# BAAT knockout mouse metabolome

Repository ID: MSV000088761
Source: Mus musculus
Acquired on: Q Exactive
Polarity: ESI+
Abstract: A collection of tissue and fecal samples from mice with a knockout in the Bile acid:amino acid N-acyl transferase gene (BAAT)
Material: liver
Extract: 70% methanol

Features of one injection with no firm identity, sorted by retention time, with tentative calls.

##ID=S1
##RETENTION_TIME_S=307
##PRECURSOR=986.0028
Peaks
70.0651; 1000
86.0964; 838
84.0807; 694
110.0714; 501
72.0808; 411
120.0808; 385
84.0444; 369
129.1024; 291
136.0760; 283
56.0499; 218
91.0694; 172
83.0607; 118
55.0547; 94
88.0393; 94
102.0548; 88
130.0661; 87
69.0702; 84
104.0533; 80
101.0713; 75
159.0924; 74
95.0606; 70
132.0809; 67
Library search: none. Formula: undetermined. By mass alone: 86.0964 C5H12N+, 84.0807 C5H10N+, 70.0651 C4H8N+. Often a marker: 86.0964 (leucine or isoleucine immonium), 84.0807 (lysine or pipecolate immonium), 70.0651 (proline immonium); isomers are possible.

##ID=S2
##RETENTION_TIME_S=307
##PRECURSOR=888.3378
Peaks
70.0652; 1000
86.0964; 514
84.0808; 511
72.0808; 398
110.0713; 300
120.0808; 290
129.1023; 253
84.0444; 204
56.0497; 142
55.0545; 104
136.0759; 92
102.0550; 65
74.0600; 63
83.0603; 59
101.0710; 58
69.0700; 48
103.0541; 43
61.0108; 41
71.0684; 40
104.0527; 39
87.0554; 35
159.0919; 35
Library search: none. Formula: undetermined. By mass alone: 86.0964 C5H12N+, 84.0808 C5H10N+, 70.0652 C4H8N+. Often a marker: 86.0964 (leucine or isoleucine immonium), 84.0808 (lysine or pipecolate immonium), 70.0652 (proline immonium); isomers are possible.

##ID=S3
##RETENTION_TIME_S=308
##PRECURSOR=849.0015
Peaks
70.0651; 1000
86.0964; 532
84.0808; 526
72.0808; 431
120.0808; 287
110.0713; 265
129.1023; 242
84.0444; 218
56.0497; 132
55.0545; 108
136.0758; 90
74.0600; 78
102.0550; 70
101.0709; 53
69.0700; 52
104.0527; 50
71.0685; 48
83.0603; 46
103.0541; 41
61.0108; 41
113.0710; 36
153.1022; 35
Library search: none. Formula: undetermined. By mass alone: 86.0964 C5H12N+, 84.0808 C5H10N+, 70.0651 C4H8N+. Often a marker: 86.0964 (leucine or isoleucine immonium), 84.0808 (lysine or pipecolate immonium), 70.0651 (proline immonium); isomers are possible.

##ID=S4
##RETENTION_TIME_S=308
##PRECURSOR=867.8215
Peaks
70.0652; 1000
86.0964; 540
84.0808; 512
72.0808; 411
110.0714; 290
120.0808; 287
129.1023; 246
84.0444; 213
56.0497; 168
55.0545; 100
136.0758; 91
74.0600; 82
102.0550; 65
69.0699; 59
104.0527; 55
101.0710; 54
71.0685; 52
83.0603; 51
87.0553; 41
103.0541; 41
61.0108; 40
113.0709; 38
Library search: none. Formula: undetermined. By mass alone: 86.0964 C5H12N+, 84.0808 C5H10N+, 70.0652 C4H8N+. Often a marker: 86.0964 (leucine or isoleucine immonium), 84.0808 (lysine or pipecolate immonium), 70.0652 (proline immonium); isomers are possible.

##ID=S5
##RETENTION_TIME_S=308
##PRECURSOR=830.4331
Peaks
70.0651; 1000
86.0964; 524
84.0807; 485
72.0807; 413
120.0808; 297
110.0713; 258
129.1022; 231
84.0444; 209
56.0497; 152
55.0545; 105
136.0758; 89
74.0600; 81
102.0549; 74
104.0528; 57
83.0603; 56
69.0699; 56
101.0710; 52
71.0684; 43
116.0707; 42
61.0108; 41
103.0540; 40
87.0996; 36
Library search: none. Formula: undetermined. By mass alone: 86.0964 C5H12N+, 84.0807 C5H10N+, 70.0651 C4H8N+. Often a marker: 86.0964 (leucine or isoleucine immonium), 84.0807 (lysine or pipecolate immonium), 70.0651 (proline immonium); isomers are possible.

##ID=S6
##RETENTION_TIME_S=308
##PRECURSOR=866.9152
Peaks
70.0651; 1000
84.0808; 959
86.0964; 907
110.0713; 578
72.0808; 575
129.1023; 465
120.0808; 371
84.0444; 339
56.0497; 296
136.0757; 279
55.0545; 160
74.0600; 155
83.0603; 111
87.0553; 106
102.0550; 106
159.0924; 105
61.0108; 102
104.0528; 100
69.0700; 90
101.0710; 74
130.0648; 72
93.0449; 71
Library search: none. Formula: undetermined. By mass alone: 86.0964 C5H12N+, 84.0808 C5H10N+, 70.0651 C4H8N+. Often a marker: 86.0964 (leucine or isoleucine immonium), 84.0808 (lysine or pipecolate immonium), 70.0651 (proline immonium); isomers are possible.

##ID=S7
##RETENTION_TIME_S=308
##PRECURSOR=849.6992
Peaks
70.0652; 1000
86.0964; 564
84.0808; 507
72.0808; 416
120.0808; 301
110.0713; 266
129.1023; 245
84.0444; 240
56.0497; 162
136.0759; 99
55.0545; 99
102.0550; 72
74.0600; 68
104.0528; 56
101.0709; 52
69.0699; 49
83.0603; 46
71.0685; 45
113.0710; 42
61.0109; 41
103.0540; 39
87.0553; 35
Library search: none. Formula: undetermined. By mass alone: 86.0964 C5H12N+, 84.0808 C5H10N+, 70.0652 C4H8N+. Often a marker: 86.0964 (leucine or isoleucine immonium), 84.0808 (lysine or pipecolate immonium), 70.0652 (proline immonium); isomers are possible.

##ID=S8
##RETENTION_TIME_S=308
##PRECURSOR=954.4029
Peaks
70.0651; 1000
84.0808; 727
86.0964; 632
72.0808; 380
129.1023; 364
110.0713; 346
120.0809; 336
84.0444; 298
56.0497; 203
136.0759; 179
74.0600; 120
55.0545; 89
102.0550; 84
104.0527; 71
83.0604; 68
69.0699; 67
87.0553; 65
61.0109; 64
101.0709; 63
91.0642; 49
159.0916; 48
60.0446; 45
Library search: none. Formula: undetermined. By mass alone: 86.0964 C5H12N+, 84.0808 C5H10N+, 70.0651 C4H8N+. Often a marker: 86.0964 (leucine or isoleucine immonium), 84.0808 (lysine or pipecolate immonium), 70.0651 (proline immonium); isomers are possible.
